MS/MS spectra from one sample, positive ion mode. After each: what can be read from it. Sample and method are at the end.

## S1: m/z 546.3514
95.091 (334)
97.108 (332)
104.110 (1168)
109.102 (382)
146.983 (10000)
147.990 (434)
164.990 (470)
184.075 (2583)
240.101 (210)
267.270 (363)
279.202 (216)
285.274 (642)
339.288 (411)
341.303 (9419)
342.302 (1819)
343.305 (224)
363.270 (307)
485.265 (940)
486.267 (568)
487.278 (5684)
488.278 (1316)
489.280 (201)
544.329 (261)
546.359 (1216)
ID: Likely the lipid LPC 18:0 (C26H54NO7P, [M+Na]+). Retention time: 6.3 min.
Peak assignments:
  146.983 C2H5NaO4P+
  341.303 C21H41O3+
  342.302 C20H40NO3+
  487.278 C23H45NaO7P+ (C3H9N lost)
  488.278 C22H44NNaO7P+ (C4H10 lost)
  546.359 precursor

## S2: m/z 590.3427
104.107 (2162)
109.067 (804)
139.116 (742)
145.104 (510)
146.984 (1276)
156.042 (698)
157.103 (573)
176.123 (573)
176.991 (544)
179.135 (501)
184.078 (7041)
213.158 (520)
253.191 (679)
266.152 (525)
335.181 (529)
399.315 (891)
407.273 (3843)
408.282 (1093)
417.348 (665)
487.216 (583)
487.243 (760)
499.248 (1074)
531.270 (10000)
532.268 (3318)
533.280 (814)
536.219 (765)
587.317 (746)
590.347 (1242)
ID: A weak lead: LPC 19:1;O2, C27H54NO9P, [M+Na]+. A better scan would help confirm this. Retention time: 5.2 min.
Peak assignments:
  104.107 C5H14NO+
  109.067 C7H9O+
  157.103 C12H13+
  184.078 C12H10NO+
  417.348 C24H50O3P+
  487.243 C22H41NaO8P+
  531.270 C24H45NaO9P+ (C3H9N lost)
  532.268 C23H44NNaO9P+ (C4H10 lost)
  590.347 precursor

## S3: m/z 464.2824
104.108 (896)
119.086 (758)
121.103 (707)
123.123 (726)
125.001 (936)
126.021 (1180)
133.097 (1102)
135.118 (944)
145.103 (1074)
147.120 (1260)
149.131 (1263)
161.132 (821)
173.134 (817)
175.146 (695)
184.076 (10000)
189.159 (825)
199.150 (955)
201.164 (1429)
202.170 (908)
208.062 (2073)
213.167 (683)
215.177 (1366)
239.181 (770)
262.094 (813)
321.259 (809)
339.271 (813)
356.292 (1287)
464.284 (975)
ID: Low-mass fragments fit 135.118 C10H15+, 121.103 C9H13+, 104.108 C5H14NO+. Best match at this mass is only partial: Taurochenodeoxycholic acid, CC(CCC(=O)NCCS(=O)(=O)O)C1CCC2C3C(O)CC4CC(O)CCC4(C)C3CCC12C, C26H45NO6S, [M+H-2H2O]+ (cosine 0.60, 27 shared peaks). Retention time: 5.4 min.

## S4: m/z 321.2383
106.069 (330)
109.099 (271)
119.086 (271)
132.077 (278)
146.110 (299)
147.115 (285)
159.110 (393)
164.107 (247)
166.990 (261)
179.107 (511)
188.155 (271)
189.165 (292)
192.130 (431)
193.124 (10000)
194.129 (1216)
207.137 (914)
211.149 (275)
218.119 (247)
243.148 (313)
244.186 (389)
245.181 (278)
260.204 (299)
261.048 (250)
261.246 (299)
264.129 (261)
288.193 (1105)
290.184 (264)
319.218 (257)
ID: Tentative composition C20H33O3+. A better scan would help confirm this. Retention time: 6.7 min.
Peak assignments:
  179.107 C11H15O2+
  193.124 C12H17O2+
  207.137 C13H19O2+

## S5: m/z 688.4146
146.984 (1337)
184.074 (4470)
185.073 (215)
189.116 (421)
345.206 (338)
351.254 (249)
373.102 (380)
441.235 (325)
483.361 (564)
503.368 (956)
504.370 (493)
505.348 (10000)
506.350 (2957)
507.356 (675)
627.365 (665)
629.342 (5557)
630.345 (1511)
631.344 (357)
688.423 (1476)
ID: A weak lead: PC 25:1;O2, C33H64NO10P, [M+Na]+. Retention time: 6.8 min.
Peak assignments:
  146.984 C4H4O4P+
  627.365 C31H57NaO9P+ (C2H7NO lost)
  629.342 C30H55NaO10P+ (C3H9N lost)
  688.423 precursor

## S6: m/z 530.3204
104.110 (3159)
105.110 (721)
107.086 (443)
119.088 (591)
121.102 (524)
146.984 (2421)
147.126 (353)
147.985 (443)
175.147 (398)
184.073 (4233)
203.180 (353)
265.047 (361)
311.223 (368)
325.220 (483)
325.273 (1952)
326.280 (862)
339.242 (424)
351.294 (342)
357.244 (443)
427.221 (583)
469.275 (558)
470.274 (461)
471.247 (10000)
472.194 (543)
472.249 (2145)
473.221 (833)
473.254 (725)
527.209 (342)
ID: Ion C25H50NNaO7P+, likely [M+Na]+ of C25H50NO7P; structure open. Retention time: 5.8 min.
Peak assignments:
  107.086 C8H11+
  119.088 C9H11+
  121.102 C9H13+
  427.221 C20H37NaO6P+
  469.275 C23H43NaO6P+ (C2H7NO lost)
  471.247 C22H41NaO7P+ (C3H9N lost)

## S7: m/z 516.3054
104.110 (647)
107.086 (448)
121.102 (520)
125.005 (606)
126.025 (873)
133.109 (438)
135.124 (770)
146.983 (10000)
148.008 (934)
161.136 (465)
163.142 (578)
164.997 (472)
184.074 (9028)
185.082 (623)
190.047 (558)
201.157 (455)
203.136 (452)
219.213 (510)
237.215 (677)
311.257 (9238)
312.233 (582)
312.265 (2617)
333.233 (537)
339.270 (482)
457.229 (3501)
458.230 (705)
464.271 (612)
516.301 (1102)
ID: Ion C26H47NO7P+, likely [M+H]+ of C26H46NO7P; structure open. Likely class: Glycerophospholipids. Retention time: 5.5 min.
Peak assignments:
  107.086 C8H11+
  121.102 C9H13+
  146.983 C4H4O4P+
  184.074 C5H15NO4P+
  185.082 C9H13O4+
  190.047 C3H13NO6P+
  219.213 C16H27+
  311.257 C19H35O3+
  312.233 C14H35NO4P+

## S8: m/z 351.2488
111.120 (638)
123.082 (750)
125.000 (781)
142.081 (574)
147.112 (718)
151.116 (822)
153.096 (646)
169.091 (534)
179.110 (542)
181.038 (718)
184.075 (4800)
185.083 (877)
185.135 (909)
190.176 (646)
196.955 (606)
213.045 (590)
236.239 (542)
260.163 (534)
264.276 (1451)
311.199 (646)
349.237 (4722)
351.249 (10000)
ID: Low-mass fragments fit 147.112 C6H15N2O2+, 123.082 C8H11O+. Retention time: 6.6 min.

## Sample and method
Source given for the study: animalia
MS platform: maXis
Preparation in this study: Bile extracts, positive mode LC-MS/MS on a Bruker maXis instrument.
Material: bile
Method: positive mode LC-MS/MS, maXis
Study: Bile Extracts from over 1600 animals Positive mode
